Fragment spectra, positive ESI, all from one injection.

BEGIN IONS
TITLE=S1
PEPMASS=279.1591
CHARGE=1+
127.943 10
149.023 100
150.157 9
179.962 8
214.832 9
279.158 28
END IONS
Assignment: C16H23O4+; most likely C16H22O4 as [M+H]+. No structure assigned. Class: Benzene and substituted derivatives. This scan alone may not settle the call. tR 17 s.
Peak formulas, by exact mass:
  279.158: precursor
  149.023: C8H5O3+
Candidates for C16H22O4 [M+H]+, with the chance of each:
  Octyl hydrogen phthalate, CCCCCCCCOC(=O)c1ccccc1C(=O)O (0.17)
  Diisobutyl phthalate, CC(C)COC(=O)c1ccccc1C(=O)OCC(C)C (0.04)
  Dibutyl phthalate, CCCCOC(=O)c1ccccc1C(=O)OCCCC (0.04)
  something else (0.75)

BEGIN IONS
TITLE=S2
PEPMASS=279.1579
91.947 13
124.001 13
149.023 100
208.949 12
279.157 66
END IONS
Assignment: C16H23O4+; most likely C16H22O4 as [M+H]+. No structure assigned. Class: Benzene and substituted derivatives. tR 77 s.
Peak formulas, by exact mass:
  279.157: precursor
  149.023: C8H5O3+
Candidates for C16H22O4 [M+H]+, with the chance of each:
  Diisobutyl phthalate, CC(C)COC(=O)c1ccccc1C(=O)OCC(C)C (0.30)
  Octyl hydrogen phthalate, CCCCCCCCOC(=O)c1ccccc1C(=O)O (0.07)
  Dibutyl phthalate, CCCCOC(=O)c1ccccc1C(=O)OCCCC (0.07)
  MEHP, CCCCC(CC)COC(=O)c1ccccc1C(=O)O (0.05)
  2-Methyl butyl propyl phthalate, CCCOC(=O)c1ccccc1C(=O)OCC(C)CC (0.03)
  something else (0.48)

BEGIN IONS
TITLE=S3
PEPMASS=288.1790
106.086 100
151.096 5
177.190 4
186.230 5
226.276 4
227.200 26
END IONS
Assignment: Ion formula probably C14H26NO5+. tR 81 s.
Peak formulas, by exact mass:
  151.096: C6H15O4+
  106.086: C4H12NO2+

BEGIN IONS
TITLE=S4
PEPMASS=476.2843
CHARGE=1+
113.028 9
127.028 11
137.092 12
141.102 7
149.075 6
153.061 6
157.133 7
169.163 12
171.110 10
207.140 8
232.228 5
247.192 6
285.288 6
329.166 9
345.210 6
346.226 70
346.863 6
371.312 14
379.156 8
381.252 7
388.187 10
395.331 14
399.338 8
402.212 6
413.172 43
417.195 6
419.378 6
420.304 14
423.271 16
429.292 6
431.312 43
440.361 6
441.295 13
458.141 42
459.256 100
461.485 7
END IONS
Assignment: Small ions: 157.133 C8H17N2O+, 141.102 C7H13N2O+. No formula scored well. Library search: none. tR 117 s.

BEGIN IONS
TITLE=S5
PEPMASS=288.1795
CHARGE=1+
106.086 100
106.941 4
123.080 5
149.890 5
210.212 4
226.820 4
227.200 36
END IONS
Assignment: Ion formula probably C14H26NO5+. This scan alone may not settle the call. tR 153 s.
Peak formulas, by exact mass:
  123.080: C8H11O+
  106.086: C4H12NO2+

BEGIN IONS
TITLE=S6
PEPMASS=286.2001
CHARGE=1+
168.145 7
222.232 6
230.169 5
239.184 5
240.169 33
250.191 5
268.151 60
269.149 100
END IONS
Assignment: Ion formula probably C15H28NO4+. This scan alone may not settle the call. Some main peaks are unassigned, so the spectrum may be mixed. tR 167 s.

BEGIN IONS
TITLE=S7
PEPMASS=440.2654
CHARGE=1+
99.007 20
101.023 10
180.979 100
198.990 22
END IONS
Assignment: Likely Docusate, CCCCC(CC)COC(=O)CC(C(=O)OCC(CC)CCCC)S(=O)(=O)O or a close isomer (C20H38O7S, [M+NH4]+). Class: Fatty Acyls. tR 170 s.
Peak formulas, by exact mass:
  198.990: C4H7O7S+
  180.979: C4H5O6S+
  101.023: C4H5O3+
  99.007: C4H3O3+
Candidates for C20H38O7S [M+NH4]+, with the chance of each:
  Docusate, CCCCC(CC)COC(=O)CC(C(=O)OCC(CC)CCCC)S(=O)(=O)O (0.40)
  1,4-dioctoxy-1,4-dioxobutane-2-sulfonic acid, CCCCCCCCOC(=O)CC(C(=O)OCCCCCCCC)S(=O)(=O)O (0.08)
  CCCC(C)C(CC)OC(=O)CC(C(=O)OC(CC)C(C)CCC)S(=O)(=O)O (0.06)
  1,4-di(octan-2-yloxy)-1,4-dioxobutane-2-sulfonic acid, CCCCCCC(C)OC(=O)CC(C(=O)OC(C)CCCCCC)S(=O)(=O)O (0.05)
  1,4-di(octan-3-yloxy)-1,4-dioxobutane-2-sulfonic acid, CCCCCC(CC)OC(=O)CC(C(=O)OC(CC)CCCCC)S(=O)(=O)O (0.04)
  something else (0.37)

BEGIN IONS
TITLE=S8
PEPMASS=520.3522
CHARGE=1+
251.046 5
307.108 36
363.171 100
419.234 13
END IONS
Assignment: Tentatively bis(2,4-ditert-butylphenyl) ethyl phosphate, CCOP(=O)(Oc1ccc(C(C)(C)C)cc1C(C)(C)C)Oc1ccc(C(C)(C)C)cc1C(C)(C)C or a related isomer (C30H47O4P, [M+NH4]+). tR 173 s.
Peak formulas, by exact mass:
  419.234: C24H36O4P+
  363.171: C20H28O4P+
  307.108: C16H20O4P+
  251.046: C12H12O4P+
Candidates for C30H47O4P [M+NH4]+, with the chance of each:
  bis(2,4-ditert-butylphenyl) ethyl phosphate, CCOP(=O)(Oc1ccc(C(C)(C)C)cc1C(C)(C)C)Oc1ccc(C(C)(C)C)cc1C(C)(C)C (0.42)
  something else (0.58)

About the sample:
Sample origin: Homo sapiens
Instrument: LTQ Orbitrap Velos
Method: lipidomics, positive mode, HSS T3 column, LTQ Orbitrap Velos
Extract: MPLEx chloroform phase (lipids)
Time: 24 h
Treatment: icMERS-CoV infection
Material: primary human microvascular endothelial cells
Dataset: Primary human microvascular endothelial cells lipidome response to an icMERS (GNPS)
Tags: omics, lipidomics, MERS-CoV
Repository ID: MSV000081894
